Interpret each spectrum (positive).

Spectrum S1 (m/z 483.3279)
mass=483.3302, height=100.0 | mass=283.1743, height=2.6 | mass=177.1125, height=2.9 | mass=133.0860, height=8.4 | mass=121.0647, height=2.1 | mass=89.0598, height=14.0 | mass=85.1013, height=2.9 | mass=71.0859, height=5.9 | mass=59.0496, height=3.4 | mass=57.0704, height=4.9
Tentative composition C25H48NaO7+. This ion alone may not settle the call. RT 302 s.

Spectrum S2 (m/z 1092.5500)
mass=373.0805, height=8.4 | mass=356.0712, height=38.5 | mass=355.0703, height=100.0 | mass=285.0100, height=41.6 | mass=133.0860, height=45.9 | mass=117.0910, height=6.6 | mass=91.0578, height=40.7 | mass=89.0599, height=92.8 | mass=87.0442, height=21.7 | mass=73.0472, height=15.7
Likely siloxane background ion. RT 306 s.

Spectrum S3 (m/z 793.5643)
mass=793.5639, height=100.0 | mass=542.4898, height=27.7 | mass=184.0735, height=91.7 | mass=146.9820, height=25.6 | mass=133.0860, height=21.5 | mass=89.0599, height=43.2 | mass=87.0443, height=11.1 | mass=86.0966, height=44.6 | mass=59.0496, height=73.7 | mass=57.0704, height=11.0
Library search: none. No confident formula. Low-mass fragments fit 89.0599 C4H9O2+, 86.0966 C5H12N+, 59.0496 C3H7O+. RT 306 s.

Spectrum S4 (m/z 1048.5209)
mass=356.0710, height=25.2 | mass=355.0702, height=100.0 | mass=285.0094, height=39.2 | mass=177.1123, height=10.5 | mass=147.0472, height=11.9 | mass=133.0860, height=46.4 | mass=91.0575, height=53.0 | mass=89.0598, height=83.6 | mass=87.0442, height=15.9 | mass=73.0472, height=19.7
Likely siloxane background ion. RT 307 s.

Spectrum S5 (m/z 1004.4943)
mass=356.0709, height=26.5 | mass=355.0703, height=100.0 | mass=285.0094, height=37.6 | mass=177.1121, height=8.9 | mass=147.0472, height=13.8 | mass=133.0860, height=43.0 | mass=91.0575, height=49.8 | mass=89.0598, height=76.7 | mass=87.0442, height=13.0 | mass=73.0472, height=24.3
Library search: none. No confident formula. Low-mass fragments fit 89.0598 C4H9O2+, 87.0442 C4H7O2+. RT 308 s.

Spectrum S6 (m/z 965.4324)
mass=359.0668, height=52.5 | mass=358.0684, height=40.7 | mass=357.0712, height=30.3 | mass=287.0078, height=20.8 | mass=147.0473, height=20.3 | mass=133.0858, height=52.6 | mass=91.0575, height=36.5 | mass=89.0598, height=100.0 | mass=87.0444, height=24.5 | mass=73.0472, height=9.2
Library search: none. No confident formula. Low-mass fragments fit 89.0598 C4H9O2+, 87.0444 C4H7O2+. RT 309 s.

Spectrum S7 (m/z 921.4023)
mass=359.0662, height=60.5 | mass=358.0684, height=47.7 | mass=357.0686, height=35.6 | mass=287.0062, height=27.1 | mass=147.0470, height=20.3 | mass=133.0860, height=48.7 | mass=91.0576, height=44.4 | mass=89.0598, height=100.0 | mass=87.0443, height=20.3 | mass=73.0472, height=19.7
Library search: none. No confident formula. Low-mass fragments fit 89.0598 C4H9O2+, 87.0443 C4H7O2+. RT 310 s.

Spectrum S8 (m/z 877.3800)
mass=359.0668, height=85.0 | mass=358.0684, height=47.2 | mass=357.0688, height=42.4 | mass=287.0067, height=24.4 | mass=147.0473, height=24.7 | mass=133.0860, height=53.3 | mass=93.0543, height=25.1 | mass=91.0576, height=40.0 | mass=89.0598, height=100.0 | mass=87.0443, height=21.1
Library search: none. No confident formula. Low-mass fragments fit 93.0543 C3H9O3+, 89.0598 C4H9O2+, 87.0443 C4H7O2+. RT 311 s.

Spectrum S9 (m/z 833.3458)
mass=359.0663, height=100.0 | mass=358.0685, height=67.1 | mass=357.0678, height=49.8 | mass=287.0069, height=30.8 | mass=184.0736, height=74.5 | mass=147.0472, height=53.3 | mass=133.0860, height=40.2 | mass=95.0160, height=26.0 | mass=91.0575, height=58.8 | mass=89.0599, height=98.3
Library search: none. No confident formula. Low-mass fragments fit 89.0599 C4H9O2+. RT 311 s.

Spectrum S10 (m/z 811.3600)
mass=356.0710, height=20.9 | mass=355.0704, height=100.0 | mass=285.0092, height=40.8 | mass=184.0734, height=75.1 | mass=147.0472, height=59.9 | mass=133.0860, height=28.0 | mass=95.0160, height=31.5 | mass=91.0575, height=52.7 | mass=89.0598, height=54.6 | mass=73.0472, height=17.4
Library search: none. No confident formula. Low-mass fragments fit 89.0598 C4H9O2+. RT 312 s.

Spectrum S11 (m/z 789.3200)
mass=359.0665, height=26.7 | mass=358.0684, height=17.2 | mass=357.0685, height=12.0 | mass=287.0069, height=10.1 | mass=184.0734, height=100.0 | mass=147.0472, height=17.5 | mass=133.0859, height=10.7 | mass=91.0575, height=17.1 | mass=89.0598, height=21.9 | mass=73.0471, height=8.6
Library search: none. No confident formula. Low-mass fragments fit 89.0598 C4H9O2+. RT 312 s.

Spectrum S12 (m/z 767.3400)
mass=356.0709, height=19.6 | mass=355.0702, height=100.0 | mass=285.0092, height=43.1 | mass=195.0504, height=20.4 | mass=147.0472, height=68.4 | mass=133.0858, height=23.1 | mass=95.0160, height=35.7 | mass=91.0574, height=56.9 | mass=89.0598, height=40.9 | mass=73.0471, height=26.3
Likely siloxane background ion. RT 312 s.

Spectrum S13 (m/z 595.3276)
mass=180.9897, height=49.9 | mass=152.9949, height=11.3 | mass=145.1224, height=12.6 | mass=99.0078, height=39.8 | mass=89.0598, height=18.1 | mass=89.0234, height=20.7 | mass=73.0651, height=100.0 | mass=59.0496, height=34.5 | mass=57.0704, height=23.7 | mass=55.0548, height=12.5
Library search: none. No confident formula. Low-mass fragments fit 99.0078 C4H3O3+, 59.0496 C3H7O+, 57.0704 C4H9+. RT 313 s.

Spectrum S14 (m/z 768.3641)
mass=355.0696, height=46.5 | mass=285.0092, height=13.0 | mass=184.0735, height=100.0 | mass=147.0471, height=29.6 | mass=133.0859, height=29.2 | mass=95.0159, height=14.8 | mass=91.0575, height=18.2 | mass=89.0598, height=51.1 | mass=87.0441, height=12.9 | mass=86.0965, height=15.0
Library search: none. No confident formula. Low-mass fragments fit 89.0598 C4H9O2+, 87.0441 C4H7O2+, 86.0965 C5H12N+. RT 314 s.

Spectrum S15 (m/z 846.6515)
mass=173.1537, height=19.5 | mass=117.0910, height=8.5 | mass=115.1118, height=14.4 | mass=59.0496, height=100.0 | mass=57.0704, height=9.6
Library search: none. No confident formula. Low-mass fragments fit 59.0496 C3H7O+, 57.0704 C4H9+. RT 315 s.

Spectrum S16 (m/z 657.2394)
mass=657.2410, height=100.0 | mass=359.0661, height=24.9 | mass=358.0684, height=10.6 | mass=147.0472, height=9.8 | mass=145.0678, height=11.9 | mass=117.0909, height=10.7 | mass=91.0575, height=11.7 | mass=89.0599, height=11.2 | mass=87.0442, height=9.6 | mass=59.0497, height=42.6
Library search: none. No confident formula. Low-mass fragments fit 89.0599 C4H9O2+, 87.0442 C4H7O2+, 59.0497 C3H7O+. RT 315 s.

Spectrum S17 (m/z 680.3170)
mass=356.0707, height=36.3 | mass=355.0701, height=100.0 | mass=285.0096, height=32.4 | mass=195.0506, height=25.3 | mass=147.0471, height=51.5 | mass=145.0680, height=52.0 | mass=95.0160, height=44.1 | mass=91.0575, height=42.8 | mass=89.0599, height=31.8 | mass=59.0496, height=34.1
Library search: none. No confident formula. Low-mass fragments fit 89.0599 C4H9O2+, 59.0496 C3H7O+. RT 315 s.

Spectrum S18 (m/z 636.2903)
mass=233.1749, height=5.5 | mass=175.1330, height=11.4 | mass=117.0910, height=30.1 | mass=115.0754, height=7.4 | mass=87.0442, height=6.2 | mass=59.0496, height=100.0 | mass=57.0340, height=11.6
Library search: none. Candidate ion formulas, none certain: C28H46NO15+ (83% of fragment height). Low-mass fragments fit 87.0442 C4H7O2+, 59.0496 C3H7O+, 57.0340 C3H5O+. RT 316 s.

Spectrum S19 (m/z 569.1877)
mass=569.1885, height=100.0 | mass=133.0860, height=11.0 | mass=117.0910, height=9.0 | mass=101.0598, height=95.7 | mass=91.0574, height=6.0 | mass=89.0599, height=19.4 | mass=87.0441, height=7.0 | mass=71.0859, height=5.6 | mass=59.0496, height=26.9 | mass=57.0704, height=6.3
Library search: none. No confident formula. Low-mass fragments fit 89.0599 C4H9O2+, 87.0441 C4H7O2+, 59.0496 C3H7O+. RT 317 s.

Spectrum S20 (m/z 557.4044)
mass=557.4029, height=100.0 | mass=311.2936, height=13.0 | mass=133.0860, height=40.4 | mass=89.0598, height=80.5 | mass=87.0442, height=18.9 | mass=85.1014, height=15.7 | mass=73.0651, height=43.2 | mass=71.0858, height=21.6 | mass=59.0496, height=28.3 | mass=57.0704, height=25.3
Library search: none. Candidate ion formulas, none certain: C31H57O8+ (94% of fragment height). Top candidate: [M+H]+ of C31H56O8. Low-mass fragments fit 89.0598 C4H9O2+, 59.0496 C3H7O+, 57.0704 C4H9+. RT 318 s.

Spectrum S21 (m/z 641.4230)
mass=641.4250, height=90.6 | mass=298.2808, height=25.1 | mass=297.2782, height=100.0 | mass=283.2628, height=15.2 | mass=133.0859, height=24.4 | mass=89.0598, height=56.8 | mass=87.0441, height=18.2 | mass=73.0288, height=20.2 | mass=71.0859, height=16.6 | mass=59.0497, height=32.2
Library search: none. Candidate ion formulas, none certain: C35H61O10+ (91% of fragment height). Low-mass fragments fit 89.0598 C4H9O2+, 73.0288 C3H5O2+, 59.0497 C3H7O+. RT 322 s.

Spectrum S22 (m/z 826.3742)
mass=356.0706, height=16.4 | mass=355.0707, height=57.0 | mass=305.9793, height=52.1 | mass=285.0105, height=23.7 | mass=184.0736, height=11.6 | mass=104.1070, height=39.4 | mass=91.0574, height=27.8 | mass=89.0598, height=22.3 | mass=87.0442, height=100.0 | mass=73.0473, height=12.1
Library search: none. No confident formula. Low-mass fragments fit 104.1070 C5H14NO+, 89.0598 C4H9O2+, 87.0442 C4H7O2+. RT 326 s.

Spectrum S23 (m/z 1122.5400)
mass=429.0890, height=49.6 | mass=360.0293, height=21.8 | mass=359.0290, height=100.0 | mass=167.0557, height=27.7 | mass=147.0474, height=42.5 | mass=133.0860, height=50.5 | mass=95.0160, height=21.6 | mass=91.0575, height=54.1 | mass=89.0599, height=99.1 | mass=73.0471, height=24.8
Likely siloxane background ion. RT 329 s.

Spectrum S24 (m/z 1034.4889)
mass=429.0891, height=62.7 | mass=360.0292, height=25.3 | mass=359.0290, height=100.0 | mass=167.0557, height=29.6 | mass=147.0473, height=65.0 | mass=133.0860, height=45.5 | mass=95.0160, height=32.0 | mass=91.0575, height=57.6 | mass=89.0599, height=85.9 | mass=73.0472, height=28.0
Likely siloxane background ion. RT 330 s.

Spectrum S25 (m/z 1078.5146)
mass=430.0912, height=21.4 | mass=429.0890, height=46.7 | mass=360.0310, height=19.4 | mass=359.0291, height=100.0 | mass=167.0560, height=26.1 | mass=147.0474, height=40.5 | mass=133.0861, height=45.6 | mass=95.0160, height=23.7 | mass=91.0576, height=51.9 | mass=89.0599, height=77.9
Likely siloxane background ion. RT 331 s.

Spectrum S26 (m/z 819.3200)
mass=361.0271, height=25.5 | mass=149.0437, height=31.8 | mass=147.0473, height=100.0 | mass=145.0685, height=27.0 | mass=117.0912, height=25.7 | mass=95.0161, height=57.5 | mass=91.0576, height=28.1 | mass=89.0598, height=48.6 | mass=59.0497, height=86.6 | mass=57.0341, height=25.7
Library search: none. No confident formula. Low-mass fragments fit 89.0598 C4H9O2+, 59.0497 C3H7O+, 57.0341 C3H5O+. RT 335 s.

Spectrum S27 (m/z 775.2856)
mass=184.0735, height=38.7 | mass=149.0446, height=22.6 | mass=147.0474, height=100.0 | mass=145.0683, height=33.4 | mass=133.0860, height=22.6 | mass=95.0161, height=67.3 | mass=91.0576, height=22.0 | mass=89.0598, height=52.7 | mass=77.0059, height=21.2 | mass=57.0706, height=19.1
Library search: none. No confident formula. Low-mass fragments fit 89.0598 C4H9O2+, 57.0706 C4H9+. RT 335 s.

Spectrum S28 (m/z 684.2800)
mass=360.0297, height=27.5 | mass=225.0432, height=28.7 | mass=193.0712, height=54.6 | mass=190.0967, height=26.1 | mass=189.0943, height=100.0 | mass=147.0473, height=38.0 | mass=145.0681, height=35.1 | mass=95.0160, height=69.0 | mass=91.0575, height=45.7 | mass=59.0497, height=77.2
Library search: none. No confident formula. Low-mass fragments fit 59.0497 C3H7O+. RT 336 s.

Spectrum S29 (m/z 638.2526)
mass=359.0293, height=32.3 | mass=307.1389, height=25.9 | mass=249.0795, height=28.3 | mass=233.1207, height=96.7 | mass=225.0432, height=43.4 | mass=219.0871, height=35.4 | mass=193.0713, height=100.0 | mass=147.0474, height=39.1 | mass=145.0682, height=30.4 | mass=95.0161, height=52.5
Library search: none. No confident formula. RT 337 s.

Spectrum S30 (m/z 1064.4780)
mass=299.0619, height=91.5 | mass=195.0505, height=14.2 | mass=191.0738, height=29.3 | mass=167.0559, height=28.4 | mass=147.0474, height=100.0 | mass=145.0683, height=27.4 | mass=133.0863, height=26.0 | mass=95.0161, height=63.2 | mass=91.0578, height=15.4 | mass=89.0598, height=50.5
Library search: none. No confident formula. Low-mass fragments fit 89.0598 C4H9O2+. RT 348 s.

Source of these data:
Sample origin: Homo sapiens
Mass spectrometer: Q Exactive
Run details: method: C18 reverse phase, positive ESI, Q Exactive; time: day 7; extract: ethanol-water (9:1); material: feces
